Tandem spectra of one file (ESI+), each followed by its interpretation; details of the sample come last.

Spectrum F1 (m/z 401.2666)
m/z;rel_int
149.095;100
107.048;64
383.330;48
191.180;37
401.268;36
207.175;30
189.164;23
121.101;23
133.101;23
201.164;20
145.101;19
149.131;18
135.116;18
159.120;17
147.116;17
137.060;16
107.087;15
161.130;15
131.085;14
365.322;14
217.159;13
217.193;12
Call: By mass alone: 145.101 C11H13+, 131.085 C10H11+. It comes off at 11.7 min.

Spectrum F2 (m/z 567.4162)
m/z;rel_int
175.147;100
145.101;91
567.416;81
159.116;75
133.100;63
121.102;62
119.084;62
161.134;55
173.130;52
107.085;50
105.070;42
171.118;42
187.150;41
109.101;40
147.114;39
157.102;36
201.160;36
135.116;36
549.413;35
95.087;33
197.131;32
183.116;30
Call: Best ion formula, uncertain: C40H55O2+. This scan alone may not settle the call. It comes off at 11.6 min.

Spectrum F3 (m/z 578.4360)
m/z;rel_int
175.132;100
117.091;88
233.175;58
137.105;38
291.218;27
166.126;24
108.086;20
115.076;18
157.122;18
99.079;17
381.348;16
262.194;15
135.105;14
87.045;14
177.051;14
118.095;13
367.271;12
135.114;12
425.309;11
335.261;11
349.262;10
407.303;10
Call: By mass alone: 157.122 C9H17O2+, 117.091 C6H13O2+. It comes off at 11.6 min.

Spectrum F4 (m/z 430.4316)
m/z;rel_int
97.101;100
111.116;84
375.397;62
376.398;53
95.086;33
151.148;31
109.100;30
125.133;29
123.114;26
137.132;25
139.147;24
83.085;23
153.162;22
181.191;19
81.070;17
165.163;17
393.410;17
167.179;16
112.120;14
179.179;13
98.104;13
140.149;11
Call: C27H57O3+; most likely C27H56O3 as [M+H]+. No structure assigned. What was isolated is the M+1 isotope of that ion. It comes off at 11.7 min.

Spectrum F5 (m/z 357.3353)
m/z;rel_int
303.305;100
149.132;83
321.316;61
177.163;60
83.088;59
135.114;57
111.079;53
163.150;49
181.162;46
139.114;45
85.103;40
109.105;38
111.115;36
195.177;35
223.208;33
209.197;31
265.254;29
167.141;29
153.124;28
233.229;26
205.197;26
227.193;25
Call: C22H45O3+; most likely C22H44O3 as [M+H]+. No structure assigned. Some main peaks are unassigned, so the spectrum may be mixed. It comes off at 11.7 min.

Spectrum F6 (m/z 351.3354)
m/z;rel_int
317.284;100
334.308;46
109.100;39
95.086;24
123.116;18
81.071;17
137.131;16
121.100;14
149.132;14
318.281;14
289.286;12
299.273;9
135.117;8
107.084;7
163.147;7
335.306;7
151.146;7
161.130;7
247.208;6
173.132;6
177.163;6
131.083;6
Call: Best ion formula, uncertain: C22H43N2O+. It comes off at 11.7 min.
Annotated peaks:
95.086: C7H11+
109.100: C8H13+
137.131: C10H17+
163.147: C12H19+ (C10H24N2O lost)
177.163: C13H21+ (C9H22N2O lost)
334.308: C22H40NO+ (NH3 lost)
335.306: C21H39N2O+ (CH4 lost)

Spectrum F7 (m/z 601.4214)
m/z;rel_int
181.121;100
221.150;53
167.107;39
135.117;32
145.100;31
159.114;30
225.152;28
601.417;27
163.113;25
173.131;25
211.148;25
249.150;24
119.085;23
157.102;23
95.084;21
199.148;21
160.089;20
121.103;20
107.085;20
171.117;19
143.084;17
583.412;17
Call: Ion formula C40H57O4+; adduct and structure open. This scan alone may not settle the call. It comes off at 11.6 min.

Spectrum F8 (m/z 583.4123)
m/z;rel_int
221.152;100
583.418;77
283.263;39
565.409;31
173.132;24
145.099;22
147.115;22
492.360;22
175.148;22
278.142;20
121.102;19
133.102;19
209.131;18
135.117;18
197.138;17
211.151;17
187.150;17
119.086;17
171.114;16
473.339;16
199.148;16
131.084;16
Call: Not annotated. It comes off at 11.6 min.

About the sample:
Source given for the study: eudicotyledons
Instrument: Maxis II q-TOF
Study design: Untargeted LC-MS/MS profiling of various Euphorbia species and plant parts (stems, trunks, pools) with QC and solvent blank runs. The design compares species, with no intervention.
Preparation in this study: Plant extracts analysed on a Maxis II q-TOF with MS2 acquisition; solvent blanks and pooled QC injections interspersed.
Data set: Various plant parts
Keywords: Euphorbia, LC-MS
